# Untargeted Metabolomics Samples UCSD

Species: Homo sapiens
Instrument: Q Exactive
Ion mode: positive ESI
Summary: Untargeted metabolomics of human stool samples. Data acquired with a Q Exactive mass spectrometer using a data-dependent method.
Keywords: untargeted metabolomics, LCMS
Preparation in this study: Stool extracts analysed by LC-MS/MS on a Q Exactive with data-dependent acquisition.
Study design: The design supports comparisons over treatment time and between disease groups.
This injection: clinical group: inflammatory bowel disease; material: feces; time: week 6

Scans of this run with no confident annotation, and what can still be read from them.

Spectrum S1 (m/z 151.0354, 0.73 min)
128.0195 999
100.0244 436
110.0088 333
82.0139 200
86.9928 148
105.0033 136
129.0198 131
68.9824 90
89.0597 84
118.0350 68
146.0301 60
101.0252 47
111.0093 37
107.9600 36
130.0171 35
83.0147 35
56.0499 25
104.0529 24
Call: Probably not a sample metabolite as such: magnesium adduct ion, MgC5H7N2O2+.

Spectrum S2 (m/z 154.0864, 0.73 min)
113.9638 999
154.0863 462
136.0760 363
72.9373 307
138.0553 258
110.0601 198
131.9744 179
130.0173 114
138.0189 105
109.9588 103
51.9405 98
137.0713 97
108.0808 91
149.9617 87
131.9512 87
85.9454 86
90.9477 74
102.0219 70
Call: The ion is C8H12NO2+. A better scan would help confirm this.

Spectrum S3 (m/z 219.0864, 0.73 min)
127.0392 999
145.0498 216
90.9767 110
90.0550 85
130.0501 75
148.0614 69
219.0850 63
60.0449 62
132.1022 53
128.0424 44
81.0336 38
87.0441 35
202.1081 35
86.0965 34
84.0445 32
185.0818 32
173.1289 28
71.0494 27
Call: Ion formula probably C9H15O6+.
Fragment ions: m/z 219.0850 precursor; m/z 145.0498 C6H9O4+ (loss of C3H6O2); m/z 127.0392 C6H7O3+ (loss of C3H8O3)

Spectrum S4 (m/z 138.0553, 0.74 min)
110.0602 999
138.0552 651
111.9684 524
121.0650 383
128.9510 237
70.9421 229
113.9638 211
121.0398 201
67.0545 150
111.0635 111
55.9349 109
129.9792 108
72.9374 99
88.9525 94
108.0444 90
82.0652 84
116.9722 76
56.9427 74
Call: The ion is C7H8NO2+.

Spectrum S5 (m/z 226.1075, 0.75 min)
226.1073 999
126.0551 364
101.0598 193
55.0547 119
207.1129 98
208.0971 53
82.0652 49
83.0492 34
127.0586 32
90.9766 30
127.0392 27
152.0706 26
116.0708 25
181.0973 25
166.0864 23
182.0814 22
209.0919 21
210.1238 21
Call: Ion C11H16NO4+, likely [M+H]+ of C11H15NO4; structure open.
Candidates for C11H15NO4 [M+H]+, with the chance of each: 5-(3-hydroxy-2-methyl-4-oxo-1-pyridinyl)pentanoic acid, Cc1c(O)c(=O)ccn1CCCCC(=O)O (17%); something else (83%)
Fragment ions: m/z 226.1073 precursor; m/z 208.0971 C11H14NO3+ (loss of H2O); m/z 182.0814 C9H12NO3+ (loss of C2H4O); m/z 166.0864 C9H12NO2+ (loss of C2H4O2); m/z 152.0706 C8H10NO2+ (loss of C3H6O2); m/z 127.0392 C6H7O3+ (loss of C5H9NO); m/z 126.0551 C6H8NO2+; m/z 116.0708 C5H10NO2+; m/z 101.0598 C5H9O2+; m/z 83.0492 C5H7O+; m/z 82.0652 C5H8N+; m/z 55.0547 C4H7+

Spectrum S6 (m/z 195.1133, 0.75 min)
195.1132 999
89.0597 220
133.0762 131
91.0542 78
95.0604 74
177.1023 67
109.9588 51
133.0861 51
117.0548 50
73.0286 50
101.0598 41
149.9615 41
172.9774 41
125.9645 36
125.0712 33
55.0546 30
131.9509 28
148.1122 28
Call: Ion C10H15N2O2+, likely [M+H]+ of C10H14N2O2; structure open.
Fragment ions: m/z 195.1132 precursor; m/z 177.1023 C10H13N2O+ (loss of H2O); m/z 133.0762 C8H9N2+ (loss of C2H6O2); m/z 125.0712 C6H9N2O+ (loss of C4H6O); m/z 101.0598 C5H9O2+ (loss of C5H6N2); m/z 95.0604 C5H7N2+; m/z 91.0542 C7H7+; m/z 73.0286 C3H5O2+; m/z 55.0546 C4H7+

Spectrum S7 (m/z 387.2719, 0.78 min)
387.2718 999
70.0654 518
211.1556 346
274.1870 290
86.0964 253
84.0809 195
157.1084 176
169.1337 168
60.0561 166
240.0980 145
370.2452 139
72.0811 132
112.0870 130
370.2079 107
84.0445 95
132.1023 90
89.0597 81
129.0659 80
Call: Ion C17H35N6O4+, likely [M+H]+ of C17H34N6O4; structure open.
Candidates for C17H34N6O4 [M+H]+, with the chance of each: Arg-Val-Ile, CCC(C)C(NC(=O)C(NC(=O)C(N)CCCN=C(N)N)C(C)C)C(=O)O (17%); Arg-Val-Leu, CC(C)CC(NC(=O)C(NC(=O)C(N)CCCN=C(N)N)C(C)C)C(=O)O (9%); something else (74%)
Fragment ions: m/z 387.2718 precursor; m/z 370.2452 C17H32N5O4+ (loss of NH3); m/z 274.1870 C11H24N5O3+; m/z 211.1556 C10H19N4O+; m/z 169.1337 C9H17N2O+; m/z 157.1084 C6H13N4O+; m/z 132.1023 C6H14NO2+; m/z 129.0659 C5H9N2O2+; m/z 112.0870 C5H10N3+; m/z 86.0964 C5H12N+; m/z 84.0809 C5H10N+; m/z 84.0445 C4H6NO+; m/z 72.0811 C4H10N+; m/z 70.0654 C4H8N+

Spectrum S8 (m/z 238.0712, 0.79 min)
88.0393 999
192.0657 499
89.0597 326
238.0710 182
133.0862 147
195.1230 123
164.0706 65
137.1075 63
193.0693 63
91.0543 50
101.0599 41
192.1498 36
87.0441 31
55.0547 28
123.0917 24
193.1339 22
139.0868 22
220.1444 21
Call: Ion formula probably C11H12NO5+.
Fragment ions: m/z 238.0710 precursor; m/z 192.0657 C10H10NO3+ (loss of CH2O2); m/z 164.0706 C9H10NO2+ (loss of C2H2O3); m/z 101.0599 C5H9O2+; m/z 91.0543 C7H7+; m/z 88.0393 C3H6NO2+

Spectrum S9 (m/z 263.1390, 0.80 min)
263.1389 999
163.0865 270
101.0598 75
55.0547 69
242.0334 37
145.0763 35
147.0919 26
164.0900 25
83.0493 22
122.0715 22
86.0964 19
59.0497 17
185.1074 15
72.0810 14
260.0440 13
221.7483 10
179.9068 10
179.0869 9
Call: Ion formula probably C14H19N2O3+.
Fragment ions: m/z 263.1389 precursor; m/z 185.1074 C12H13N2+ (loss of C2H6O3); m/z 163.0865 C9H11N2O+; m/z 147.0919 C9H11N2+; m/z 145.0763 C9H9N2+; m/z 101.0598 C5H9O2+; m/z 86.0964 C5H12N+; m/z 83.0493 C5H7O+; m/z 72.0810 C4H10N+; m/z 59.0497 C3H7O+; m/z 55.0547 C4H7+

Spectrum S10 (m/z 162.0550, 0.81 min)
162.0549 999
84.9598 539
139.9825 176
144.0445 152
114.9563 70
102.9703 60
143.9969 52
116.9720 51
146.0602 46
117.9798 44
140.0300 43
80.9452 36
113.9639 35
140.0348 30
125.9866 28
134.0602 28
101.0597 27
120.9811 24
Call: Likely metal adduct ion.

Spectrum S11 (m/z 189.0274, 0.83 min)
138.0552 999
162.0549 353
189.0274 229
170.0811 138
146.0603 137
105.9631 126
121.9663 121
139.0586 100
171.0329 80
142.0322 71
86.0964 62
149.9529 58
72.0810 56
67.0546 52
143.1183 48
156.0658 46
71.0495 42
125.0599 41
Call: Ion formula probably C7H6N2NaO3+. Another ion of the same compound would help confirm this. Much of the strong signal is not assigned to this ion.

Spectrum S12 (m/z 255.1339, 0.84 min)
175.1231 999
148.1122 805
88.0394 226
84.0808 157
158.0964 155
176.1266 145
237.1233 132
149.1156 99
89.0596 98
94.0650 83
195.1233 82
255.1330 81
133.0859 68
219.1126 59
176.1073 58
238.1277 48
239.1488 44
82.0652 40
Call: [M+H]+ of C12H18N2O4; best candidate, uncertain: pyrraline, NC(CCCCn1c(C=O)ccc1CO)C(=O)O. Class: Carboxylic acids and derivatives.
Candidates for C12H18N2O4 [M+H]+, with the chance of each: pyrraline, NC(CCCCn1c(C=O)ccc1CO)C(=O)O (67%); NC(CCCCc1cc(CO)[nH]c1C=O)C(=O)O (4%); something else (29%)
Fragment ions: m/z 255.1330 precursor; m/z 237.1233 C12H17N2O3+ (loss of H2O); m/z 219.1126 C12H15N2O2+ (loss of 2 H2O); m/z 176.1073 C11H14NO+ (loss of CH5NO3); m/z 175.1231 C11H15N2+ (loss of CH4O4); m/z 158.0964 C11H12N+ (loss of CH7NO4); m/z 148.1122 C10H14N+; m/z 133.0859 C6H13O3+; m/z 94.0650 C6H8N+; m/z 89.0596 C4H9O2+; m/z 88.0394 C3H6NO2+; m/z 84.0808 C5H10N+; m/z 82.0652 C5H8N+

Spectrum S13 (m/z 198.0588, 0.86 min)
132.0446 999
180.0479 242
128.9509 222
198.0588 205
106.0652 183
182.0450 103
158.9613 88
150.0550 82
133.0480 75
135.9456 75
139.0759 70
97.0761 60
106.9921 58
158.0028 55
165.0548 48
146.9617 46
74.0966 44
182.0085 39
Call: Probably not a sample metabolite as such: calcium adduct ion, CaC11H12N+.

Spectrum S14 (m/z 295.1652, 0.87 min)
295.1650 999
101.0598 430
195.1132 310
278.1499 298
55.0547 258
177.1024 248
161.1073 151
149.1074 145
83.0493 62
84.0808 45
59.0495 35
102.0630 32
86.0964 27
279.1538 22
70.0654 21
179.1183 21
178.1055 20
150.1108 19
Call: Ion C15H23N2O4+, likely [M+H]+ of C15H22N2O4; structure open. Class: Carboxylic acids and derivatives. A better scan would help confirm this.
Fragment ions: m/z 295.1650 precursor; m/z 195.1132 C10H15N2O2+; m/z 179.1183 C10H15N2O+; m/z 177.1024 C10H13N2O+; m/z 161.1073 C10H13N2+; m/z 149.1074 C9H13N2+; m/z 101.0598 C5H9O2+; m/z 86.0964 C5H12N+; m/z 84.0808 C5H10N+; m/z 83.0493 C5H7O+; m/z 70.0654 C4H8N+; m/z 59.0495 C3H7O+; m/z 55.0547 C4H7+

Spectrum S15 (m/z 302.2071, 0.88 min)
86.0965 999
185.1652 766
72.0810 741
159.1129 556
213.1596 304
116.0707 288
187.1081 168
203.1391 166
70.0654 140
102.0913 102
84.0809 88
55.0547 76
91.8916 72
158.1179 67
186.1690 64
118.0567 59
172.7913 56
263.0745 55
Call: Tentatively Val-Ala-Ile, CCC(C)C(NC(=O)C(C)NC(=O)C(N)C(C)C)C(=O)O or a related isomer (C14H27N3O4, [M+H]+). Class: Polypeptides.
Fragment ions: m/z 213.1596 C11H21N2O2+ (loss of C3H7NO2); m/z 203.1391 C9H19N2O3+ (loss of C5H9NO); m/z 187.1081 C8H15N2O3+; m/z 185.1652 C10H21N2O+; m/z 159.1129 C7H15N2O2+; m/z 158.1179 C8H16NO2+; m/z 116.0707 C5H10NO2+; m/z 102.0913 C5H12NO+; m/z 86.0965 C5H12N+; m/z 84.0809 C5H10N+; m/z 72.0810 C4H10N+; m/z 70.0654 C4H8N+; m/z 55.0547 C4H7+

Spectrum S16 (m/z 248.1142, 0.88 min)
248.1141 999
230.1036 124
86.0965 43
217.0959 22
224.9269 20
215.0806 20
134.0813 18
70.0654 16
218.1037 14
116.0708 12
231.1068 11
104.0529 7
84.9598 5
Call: Ion formula probably C10H19N2O3S+. The selected precursor is its M+1 isotope peak.

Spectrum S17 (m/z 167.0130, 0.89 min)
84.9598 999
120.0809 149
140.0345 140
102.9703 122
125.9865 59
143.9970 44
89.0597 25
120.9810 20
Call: Probably not a sample metabolite as such: calcium adduct ion, CaC5H7N2O2+.

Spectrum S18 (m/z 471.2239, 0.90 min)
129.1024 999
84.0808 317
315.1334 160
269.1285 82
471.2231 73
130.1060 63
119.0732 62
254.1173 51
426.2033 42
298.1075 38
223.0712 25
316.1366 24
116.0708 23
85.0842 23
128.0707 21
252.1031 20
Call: Ion C24H31N4O6+, likely [M+H]+ of C24H30N4O6; structure open. Class: Carboxylic acids and derivatives.
Fragment ions: m/z 471.2231 precursor; m/z 426.2033 C23H28N3O5+ (loss of CH3NO); m/z 315.1334 C17H19N2O4+; m/z 269.1285 C16H17N2O2+; m/z 254.1173 C16H16NO2+; m/z 129.1024 C6H13N2O+; m/z 84.0808 C5H10N+

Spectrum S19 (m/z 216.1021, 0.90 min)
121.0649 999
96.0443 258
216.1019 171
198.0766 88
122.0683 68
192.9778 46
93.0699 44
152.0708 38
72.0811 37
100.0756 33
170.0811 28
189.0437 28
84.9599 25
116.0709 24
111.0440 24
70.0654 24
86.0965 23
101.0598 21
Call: Ion formula probably C13H14NO2+.
Fragment ions: m/z 216.1019 precursor; m/z 121.0649 C8H9O+ (loss of C5H5NO); m/z 96.0443 C5H6NO+; m/z 93.0699 C7H9+

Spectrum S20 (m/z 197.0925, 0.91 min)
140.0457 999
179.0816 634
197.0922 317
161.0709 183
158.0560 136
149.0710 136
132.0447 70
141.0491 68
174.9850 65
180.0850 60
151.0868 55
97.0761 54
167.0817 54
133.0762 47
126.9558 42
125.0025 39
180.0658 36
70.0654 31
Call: The ion is C9H13N2O3+. A better scan would help confirm this.

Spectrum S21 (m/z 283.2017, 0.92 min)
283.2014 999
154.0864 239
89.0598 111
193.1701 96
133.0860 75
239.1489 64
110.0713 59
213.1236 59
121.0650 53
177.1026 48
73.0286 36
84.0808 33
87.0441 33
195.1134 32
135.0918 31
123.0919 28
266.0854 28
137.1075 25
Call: Ion formula probably C15H27N2O3+.
Fragment ions: m/z 283.2014 precursor; m/z 213.1236 C10H17N2O3+ (loss of C5H10); m/z 195.1134 C10H15N2O2+ (loss of C5H12O); m/z 193.1701 C12H21N2+ (loss of C3H6O3); m/z 154.0864 C8H12NO2+; m/z 137.1075 C8H13N2+; m/z 135.0918 C8H11N2+; m/z 123.0919 C7H11N2+; m/z 121.0650 C8H9O+; m/z 87.0441 C4H7O2+; m/z 84.0808 C5H10N+; m/z 73.0286 C3H5O2+

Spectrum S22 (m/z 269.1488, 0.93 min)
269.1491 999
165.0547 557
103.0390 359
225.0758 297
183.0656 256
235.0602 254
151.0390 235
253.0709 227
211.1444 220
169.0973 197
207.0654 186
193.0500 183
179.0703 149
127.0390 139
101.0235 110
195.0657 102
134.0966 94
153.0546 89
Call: Fragments with one fitting formula: 169.0973 C8H13N2O2+, 153.0546 C8H9O3+, 134.0966 C9H12N+, 127.0390 C6H7O3+, 103.0390 C4H7O3+, 101.0235 C4H5O3+.

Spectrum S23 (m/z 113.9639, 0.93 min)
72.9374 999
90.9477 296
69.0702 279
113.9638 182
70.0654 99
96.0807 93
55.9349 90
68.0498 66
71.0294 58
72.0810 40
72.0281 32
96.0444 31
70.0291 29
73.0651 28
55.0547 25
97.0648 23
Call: Probably not a sample metabolite as such: iron adduct ion, FeC2H4NO+.

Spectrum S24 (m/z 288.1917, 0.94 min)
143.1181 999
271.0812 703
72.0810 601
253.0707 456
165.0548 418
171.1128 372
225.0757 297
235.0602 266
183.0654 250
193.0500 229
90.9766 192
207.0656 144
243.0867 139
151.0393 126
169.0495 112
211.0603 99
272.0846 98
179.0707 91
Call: Tentatively Ala-Val-Val, CC(N)C(=O)NC(C(=O)NC(C(=O)O)C(C)C)C(C)C or a related isomer (C13H25N3O4, [M+H]+). Much of the strong signal is not assigned to this ion.

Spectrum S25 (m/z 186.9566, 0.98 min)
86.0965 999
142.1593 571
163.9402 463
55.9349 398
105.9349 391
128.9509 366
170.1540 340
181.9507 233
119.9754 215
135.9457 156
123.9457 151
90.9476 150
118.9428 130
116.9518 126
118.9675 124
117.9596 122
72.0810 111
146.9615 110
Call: Likely inorganic or metal-containing ion.
